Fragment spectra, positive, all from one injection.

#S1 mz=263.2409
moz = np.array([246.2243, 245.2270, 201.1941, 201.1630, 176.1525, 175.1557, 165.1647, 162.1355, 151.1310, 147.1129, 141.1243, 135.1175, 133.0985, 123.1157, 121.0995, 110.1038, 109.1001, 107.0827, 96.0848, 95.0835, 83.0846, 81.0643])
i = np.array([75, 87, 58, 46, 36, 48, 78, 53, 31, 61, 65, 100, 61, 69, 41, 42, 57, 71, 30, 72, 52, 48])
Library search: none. No formula scored well. It comes off at 7.3 min.

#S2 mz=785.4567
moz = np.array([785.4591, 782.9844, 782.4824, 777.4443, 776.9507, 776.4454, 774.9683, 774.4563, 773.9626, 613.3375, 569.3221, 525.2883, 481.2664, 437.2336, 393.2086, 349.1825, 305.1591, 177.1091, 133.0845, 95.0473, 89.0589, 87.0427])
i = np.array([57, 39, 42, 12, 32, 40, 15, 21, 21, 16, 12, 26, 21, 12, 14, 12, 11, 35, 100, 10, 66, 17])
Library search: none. No formula scored well. Fragments with one fitting formula: 89.0589 C4H9O2+, 87.0427 C4H7O2+. Commonly read as 89.0589 (polyethylene glycol unit), though other structures fit. It comes off at 3.6 min.

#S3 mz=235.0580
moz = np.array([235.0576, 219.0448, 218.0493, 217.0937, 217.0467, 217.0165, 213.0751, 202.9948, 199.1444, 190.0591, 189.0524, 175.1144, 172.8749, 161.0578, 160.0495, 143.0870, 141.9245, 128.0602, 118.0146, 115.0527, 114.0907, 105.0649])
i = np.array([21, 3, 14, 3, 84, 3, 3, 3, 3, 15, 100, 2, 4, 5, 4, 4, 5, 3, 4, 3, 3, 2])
label = ["C12H11O5+ (precursor)", "", "", "", "C12H9O4+ (H2O lost)", "", "", "", "", "", "C11H9O3+ (CH2O2 lost)", "", "", "C10H9O2+ (C2H2O3 lost)", "", "", "", "", "", "", "", ""]
Ion C12H11O5+, likely [M+H]+ of C12H10O5; structure open. It comes off at 2.7 min.
Chance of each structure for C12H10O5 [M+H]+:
- Cc1cc(=O)c2c(CC(=O)O)cc(O)cc2o1, p=12%
- Anhydrobrazilic Acid, COc1ccc2c(=O)c(CC(=O)O)coc2c1, p=8%
- 6-acetyl-5,7-dihydroxy-2-methylchromen-4-one, CC(=O)c1c(O)cc2oc(C)cc(=O)c2c1O, p=4%
- something else, p=76%

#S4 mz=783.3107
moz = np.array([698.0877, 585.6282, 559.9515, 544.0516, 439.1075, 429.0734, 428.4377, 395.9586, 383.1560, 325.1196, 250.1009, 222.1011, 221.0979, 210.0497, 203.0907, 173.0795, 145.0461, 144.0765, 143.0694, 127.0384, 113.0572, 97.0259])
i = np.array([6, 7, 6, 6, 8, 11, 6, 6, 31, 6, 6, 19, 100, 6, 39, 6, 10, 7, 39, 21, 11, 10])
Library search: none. No formula scored well. Fragments with one fitting formula: 143.0694 C7H11O3+, 127.0384 C6H7O3+. It comes off at 0.5 min.

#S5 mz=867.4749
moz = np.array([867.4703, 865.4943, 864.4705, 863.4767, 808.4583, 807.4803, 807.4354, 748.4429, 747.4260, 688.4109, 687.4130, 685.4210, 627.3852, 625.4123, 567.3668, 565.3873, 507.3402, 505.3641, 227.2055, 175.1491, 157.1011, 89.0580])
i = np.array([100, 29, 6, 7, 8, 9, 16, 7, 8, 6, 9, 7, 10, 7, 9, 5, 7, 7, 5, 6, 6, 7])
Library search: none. No formula scored well. Mass differences fit C6H12O6 to 687.4130. Fragments with one fitting formula: 89.0580 C4H9O2+. Commonly read as 89.0580 (polyethylene glycol unit), though other structures fit. It comes off at 7.0 min.

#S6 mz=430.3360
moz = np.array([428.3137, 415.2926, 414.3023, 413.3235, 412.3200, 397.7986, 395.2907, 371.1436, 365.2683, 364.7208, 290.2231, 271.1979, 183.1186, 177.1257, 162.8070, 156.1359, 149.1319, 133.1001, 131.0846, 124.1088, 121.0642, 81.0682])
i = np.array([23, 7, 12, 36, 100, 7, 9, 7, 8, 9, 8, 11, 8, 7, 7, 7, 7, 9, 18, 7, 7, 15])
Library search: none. No formula scored well. Fragments with one fitting formula: 149.1319 C11H17+, 133.1001 C10H13+, 131.0846 C10H11+, 121.0642 C8H9O+. It comes off at 4.5 min.

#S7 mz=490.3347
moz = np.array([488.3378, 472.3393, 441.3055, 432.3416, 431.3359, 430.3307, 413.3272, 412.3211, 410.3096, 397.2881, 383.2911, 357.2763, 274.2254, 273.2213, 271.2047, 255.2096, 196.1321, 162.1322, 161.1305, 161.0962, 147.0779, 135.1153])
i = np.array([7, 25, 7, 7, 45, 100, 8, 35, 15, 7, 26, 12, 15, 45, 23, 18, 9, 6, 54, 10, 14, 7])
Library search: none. No formula scored well. Fragments with one fitting formula: 161.1305 C12H17+, 135.1153 C10H15+. It comes off at 4.3 min.

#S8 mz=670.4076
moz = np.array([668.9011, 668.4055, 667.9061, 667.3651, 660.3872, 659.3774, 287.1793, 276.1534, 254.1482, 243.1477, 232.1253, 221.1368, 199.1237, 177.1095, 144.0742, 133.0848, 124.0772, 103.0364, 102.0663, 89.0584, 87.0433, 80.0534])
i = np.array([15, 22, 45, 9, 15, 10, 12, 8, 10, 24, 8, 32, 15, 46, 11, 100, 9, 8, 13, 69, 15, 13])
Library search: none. No formula scored well. Fragments with one fitting formula: 144.0742 C5H10N3O2+, 89.0584 C4H9O2+, 87.0433 C4H7O2+. Commonly read as 89.0584 (polyethylene glycol unit), though other structures fit. It comes off at 3.7 min.

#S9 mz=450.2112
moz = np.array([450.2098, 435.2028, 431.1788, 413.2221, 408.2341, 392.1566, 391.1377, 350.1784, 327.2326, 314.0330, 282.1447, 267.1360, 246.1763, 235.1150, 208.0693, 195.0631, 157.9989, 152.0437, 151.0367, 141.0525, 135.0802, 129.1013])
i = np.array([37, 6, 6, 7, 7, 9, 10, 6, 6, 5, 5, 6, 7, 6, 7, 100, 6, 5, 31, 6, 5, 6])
label = ["C23H32NO8+ (precursor)", "", "", "", "", "", "C20H23O8+ (C3H9N lost)", "C15H28NO8+", "", "", "C18H20NO2+", "C18H19O2+", "", "C10H19O6+", "", "C10H11O4+", "", "", "C8H7O3+", "C7H9O3+", "C9H11O+", ""]
Ion C23H32NO8+, likely [M]+ of C23H32NO8; structure open. This scan alone may not settle the call. It comes off at 2.3 min.
Chance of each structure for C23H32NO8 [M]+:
- COc1cc(C(O)C(CO)Oc2ccc(C(=O)OCC[N+](C)(C)C)cc2OC)ccc1O (in silico), p=16%
- something else, p=84%

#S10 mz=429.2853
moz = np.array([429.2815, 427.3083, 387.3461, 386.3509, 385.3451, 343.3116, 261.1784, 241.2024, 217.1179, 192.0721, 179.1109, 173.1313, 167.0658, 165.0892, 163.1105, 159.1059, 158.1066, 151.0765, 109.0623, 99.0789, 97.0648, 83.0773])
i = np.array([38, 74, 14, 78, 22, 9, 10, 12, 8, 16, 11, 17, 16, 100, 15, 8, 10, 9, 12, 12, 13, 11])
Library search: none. No formula scored well. Fragments with one fitting formula: 173.1313 C13H17+, 97.0648 C6H9O+. It comes off at 9.4 min.

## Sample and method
Organism or sample type: Homo sapiens
Acquired on: maXis
Study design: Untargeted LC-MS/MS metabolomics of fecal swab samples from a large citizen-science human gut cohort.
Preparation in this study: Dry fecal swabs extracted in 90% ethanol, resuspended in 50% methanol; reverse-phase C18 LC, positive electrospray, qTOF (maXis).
Sample: material: feces; clinical group: healthy; extract: 90% ethanol, resuspended in 50% methanol
Dataset: AmericanGut3K dataset
